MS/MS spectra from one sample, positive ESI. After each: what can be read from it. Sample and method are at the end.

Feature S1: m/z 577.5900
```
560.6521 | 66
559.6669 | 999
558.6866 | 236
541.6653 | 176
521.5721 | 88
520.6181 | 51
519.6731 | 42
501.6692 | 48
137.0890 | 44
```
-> Ion formula probably C39H77O2+. This scan alone may not settle the call. Some main peaks are unassigned, so the spectrum may be mixed. Observed at 64.8 min.

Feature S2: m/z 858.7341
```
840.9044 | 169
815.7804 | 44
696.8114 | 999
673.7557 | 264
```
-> Ion formula probably C50H100NO9+. Some main peaks are unassigned, so the spectrum may be mixed. Observed at 64.9 min.

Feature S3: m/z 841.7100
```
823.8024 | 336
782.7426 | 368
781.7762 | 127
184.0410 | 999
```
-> Ion formula probably C50H97O9+. Another ion of the same compound would help confirm this. Some main peaks are unassigned, so the spectrum may be mixed. Observed at 65.0 min.

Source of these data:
Species: Homo sapiens
Mass spectrometer: LTQ Orbitrap Velos
This injection: method: lipidomics LC-MS/MS positive mode, HSS T3 column, LTQ Orbitrap Velos; material: primary human airway epithelial cells; time: 36 h; treatment: mock infection
Study: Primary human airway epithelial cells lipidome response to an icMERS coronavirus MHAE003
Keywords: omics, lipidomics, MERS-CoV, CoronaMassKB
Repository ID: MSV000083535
